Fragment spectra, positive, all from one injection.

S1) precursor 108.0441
50.015; 100 / 51.010; 15 / 51.018; 29 / 52.018; 11 / 52.032; 8 / 53.000; 32 / 53.040; 45 C4H5+ loss of C2HNO / 53.941; 10 / 53.998; 49 C2NO+ loss of C4H6 / 54.032; 5 C3H4N+ loss of C3H2O / 54.937; 4 / 55.036; 23 / 55.935; 47 / 63.019; 22 / 66.007; 44 / 66.034; 18 C4H4N+ loss of C2H2O / 67.043; 32 / 80.050; 9 C5H6N+ loss of CO
Result: C6H6NO+; most likely C6H5NO as [M+H]+. No structure assigned. Retention time: 0.4 min.
Chance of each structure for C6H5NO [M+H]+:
  0.38 Nitrosobenzene, O=Nc1ccccc1
  0.08 Pyridine-3-carbaldehyde, O=Cc1cccnc1
  0.04 Pyridine-2-carbaldehyde, O=Cc1ccccn1
  0.50 none of these

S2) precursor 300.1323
50.014; 3 / 51.023; 23 C4H3+ / 53.036; 1 / 54.031; 3 / 56.961; 3 / 65.044; 2 / 66.046; 3 / 77.038; 100 C6H5+ / 78.040; 4 / 81.045; 5 C4H5N2+ / 81.071; 3 / 91.054; 25 C7H7+ / 93.058; 9 / 94.068; 2 / 104.048; 1 / 106.056; 4 / 115.051; 2 / 116.047; 3 / 117.057; 15 / 118.067; 3 / 119.060; 12 C7H7N2+ / 120.047; 1 / 120.970; 2 / 163.084; 2 / 208.080; 1 / 224.064; 2
Result: C16H18N3O3+; most likely C16H17N3O3 as [M+H]+. No structure assigned. Retention time: 0.7 min.

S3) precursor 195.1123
51.020; 9 / 53.038; 29 C4H5+ / 55.045; 11 / 55.055; 28 C4H7+ / 57.033; 7 C3H5O+ / 57.934; 6 / 58.064; 8 C3H8N+ / 63.021; 11 / 63.031; 3 / 64.019; 13 C4H2N+ / 68.049; 20 C4H6N+ / 69.056; 14 / 70.065; 100 C4H8N+ / 71.068; 8 / 79.041; 14 / 80.047; 32 / 98.059; 4 / 115.048; 2 / 121.081; 11 / 139.057; 10 / 177.101; 5 C10H13N2O+ loss of H2O / 192.076; 10
Result: Tentative composition C10H15N2O2+. Retention time: 0.8 min.

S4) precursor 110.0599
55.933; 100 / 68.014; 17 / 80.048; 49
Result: C6H8NO+; most likely C6H7NO as [M+H]+. No structure assigned. Much of the strong signal is not assigned to this ion. Retention time: 0.4 min.

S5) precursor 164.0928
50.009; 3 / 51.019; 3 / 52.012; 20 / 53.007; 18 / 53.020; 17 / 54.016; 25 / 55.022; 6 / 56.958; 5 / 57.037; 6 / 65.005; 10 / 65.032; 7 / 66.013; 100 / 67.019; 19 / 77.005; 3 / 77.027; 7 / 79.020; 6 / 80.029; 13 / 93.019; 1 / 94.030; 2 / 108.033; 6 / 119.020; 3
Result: Composition C7H10N5+; not identified further. This scan alone may not settle the call. Much of the strong signal is not assigned to this ion. Retention time: 0.5 min.

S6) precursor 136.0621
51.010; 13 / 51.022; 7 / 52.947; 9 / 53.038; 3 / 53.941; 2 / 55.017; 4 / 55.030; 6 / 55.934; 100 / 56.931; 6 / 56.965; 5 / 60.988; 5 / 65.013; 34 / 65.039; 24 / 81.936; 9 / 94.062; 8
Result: Composition C5H6N5+; not identified further. Much of the strong signal is not assigned to this ion. Retention time: 0.8 min.

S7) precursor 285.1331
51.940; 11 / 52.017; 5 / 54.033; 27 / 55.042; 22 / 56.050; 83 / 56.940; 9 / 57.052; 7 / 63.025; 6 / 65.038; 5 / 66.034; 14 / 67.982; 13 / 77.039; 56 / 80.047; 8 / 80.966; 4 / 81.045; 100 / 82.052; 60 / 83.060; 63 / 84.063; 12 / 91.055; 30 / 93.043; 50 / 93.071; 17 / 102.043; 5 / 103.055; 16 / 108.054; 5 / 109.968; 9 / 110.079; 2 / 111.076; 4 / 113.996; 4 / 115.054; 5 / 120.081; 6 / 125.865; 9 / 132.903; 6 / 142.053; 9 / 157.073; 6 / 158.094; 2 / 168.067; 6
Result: Candidate ion formulas, none certain: C15H17N4O2+ (78% of fragment height). If right, neutral C15H16N4O2, [M+H]+. Under C15H17N4O2+: peaks explained: 157.073 C5H9N4O2+, 120.081 C8H10N+, 115.054 C9H7+, 108.054 C5H6N3+, 103.055 C8H7+, 93.071 C7H9+, 93.043 C5H5N2+, 91.055 C7H7+, 83.060 C4H7N2+, 81.045 C4H5N2+, 77.039 C6H5+, 66.034 C4H4N+, 65.038 C5H5+, 56.050 C3H6N+, 54.033 C3H4N+, 52.017 C3H2N+. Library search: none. Retention time: 0.7 min.

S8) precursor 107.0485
50.014; 55 / 51.024; 41 C4H3+ loss of C3H4O / 51.940; 8 / 52.025; 6 / 53.937; 6 / 55.934; 100 / 61.006; 7 / 62.013; 40 / 63.024; 7 C5H3+ loss of C2H4O / 67.042; 5 / 74.015; 8 / 78.033; 12
Result: Composition C7H7O+; not identified further. Retention time: 0.7 min.

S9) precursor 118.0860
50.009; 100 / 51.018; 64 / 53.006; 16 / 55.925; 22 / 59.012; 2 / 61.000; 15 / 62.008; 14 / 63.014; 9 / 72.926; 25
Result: Composition C5H12NO2+; not identified further. Much of the strong signal is not assigned to this ion. Retention time: 0.5 min.

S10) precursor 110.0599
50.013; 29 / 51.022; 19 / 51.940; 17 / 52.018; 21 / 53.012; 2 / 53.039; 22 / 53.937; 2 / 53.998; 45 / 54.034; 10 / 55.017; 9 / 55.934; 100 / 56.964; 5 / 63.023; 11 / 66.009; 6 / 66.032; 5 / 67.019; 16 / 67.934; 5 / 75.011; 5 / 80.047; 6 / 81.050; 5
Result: C6H8NO+; most likely C6H7NO as [M+H]+. No structure assigned. Much of the strong signal is not assigned to this ion. Retention time: 0.5 min.

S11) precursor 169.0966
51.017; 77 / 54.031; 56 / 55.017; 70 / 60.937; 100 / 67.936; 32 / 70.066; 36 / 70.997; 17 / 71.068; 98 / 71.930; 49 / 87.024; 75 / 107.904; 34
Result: Composition C8H13N2O2+; not identified further. This scan alone may not settle the call. Much of the strong signal is not assigned to this ion. Retention time: 0.7 min.

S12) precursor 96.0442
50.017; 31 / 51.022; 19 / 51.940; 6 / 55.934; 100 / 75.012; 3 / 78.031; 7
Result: Tentative composition C5H6NO+. Much of the strong signal is not assigned to this ion. Retention time: 0.4 min.

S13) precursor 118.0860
56.048; 100 C3H6N+ loss of C2H6O2 / 58.064; 31 C3H8N+ loss of C2H4O2 / 72.792; 5 / 72.937; 14
Result: Composition C5H12NO2+; not identified further. Retention time: 0.4 min.

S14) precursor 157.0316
51.022; 23 C4H3+ / 52.032; 3 / 53.038; 100 C4H5+ / 55.017; 25 C3H3O+ / 56.965; 16 / 56.978; 19 C2HS+ / 62.016; 9 / 65.036; 59 / 66.047; 55 / 68.978; 22 C3HS+ loss of C4H8O2 / 69.985; 10 / 74.015; 1 / 81.033; 43 C5H5O+ loss of C2H4OS / 82.037; 36 / 84.973; 12 C3HOS+ loss of C4H8O / 97.010; 29 C5H5S+ loss of C2H4O2 / 99.007; 4
Result: C7H9O2S+; most likely C7H8O2S as [M+H]+. No structure assigned. Retention time: 0.9 min.

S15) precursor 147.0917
50.015; 22 / 51.022; 100 C4H3+ loss of C5H8N2 / 52.029; 15 / 53.035; 10 / 54.032; 2 / 63.010; 4 / 63.023; 9 C5H3+ loss of C4H8N2 / 64.024; 6 / 64.969; 3 / 65.036; 7 / 66.029; 2 / 74.015; 3 / 76.032; 4 / 77.038; 75 C6H5+ phenyl / 78.040; 12 / 79.039; 2 / 80.048; 3 / 89.037; 14 C7H5+ loss of C2H6N2 / 90.045; 3 / 91.057; 8 / 92.049; 4 / 103.042; 7 / 104.048; 32 C7H6N+ loss of C2H5N / 114.034; 6 / 117.062; 2 / 130.045; 2 / 131.060; 10 C8H7N2+ loss of CH4
Result: [M+H]+ of C9H10N2, probably Dimethylbenzimidazole, Cc1cc2nc[nH]c2cc1C. Retention time: 0.9 min.
Chance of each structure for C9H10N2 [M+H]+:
  0.73 Dimethylbenzimidazole, Cc1cc2nc[nH]c2cc1C
  0.27 none of these

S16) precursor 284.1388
54.033; 28 C3H4N+ / 55.034; 15 / 55.053; 33 C4H7+ / 65.037; 29 C5H5+ / 67.053; 15 C5H7+ / 67.979; 19 / 68.047; 28 / 69.050; 28 / 69.059; 25 / 76.018; 15 / 77.038; 100 C6H5+ / 79.054; 14 C6H7+ / 80.048; 30 C5H6N+ / 81.056; 20 / 83.059; 27 C4H7N2+ / 89.041; 19 / 91.054; 72 C7H7+ / 92.056; 18 / 93.048; 46 / 95.059; 75 C5H7N2+ / 96.066; 14 / 97.073; 20 / 103.055; 24 C8H7+ / 104.048; 70 C7H6N+ / 105.034; 23 C7H5O+ / 105.056; 43 / 105.070; 14 C8H9+ / 109.075; 29 C6H9N2+ / 118.063; 38 C8H8N+ / 120.082; 28 C8H10N+ / 121.073; 14 / 128.048; 21 C9H6N+ / 129.072; 16 / 133.050; 38 / 152.056; 17 / 180.077; 15 C8H10N3O2+
Result: Tentative composition C16H18N3O2+. Retention time: 0.8 min.

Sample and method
Organism or sample type: Antarctic bacteria
Instrument: Agilent QTOF
Preparation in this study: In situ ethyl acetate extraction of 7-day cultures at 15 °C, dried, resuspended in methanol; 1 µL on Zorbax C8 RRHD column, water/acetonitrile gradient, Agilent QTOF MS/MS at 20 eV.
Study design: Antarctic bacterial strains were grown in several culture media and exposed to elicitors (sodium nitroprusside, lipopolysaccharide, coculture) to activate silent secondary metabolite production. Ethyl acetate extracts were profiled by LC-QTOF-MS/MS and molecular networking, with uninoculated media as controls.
Run details: medium: M2
Data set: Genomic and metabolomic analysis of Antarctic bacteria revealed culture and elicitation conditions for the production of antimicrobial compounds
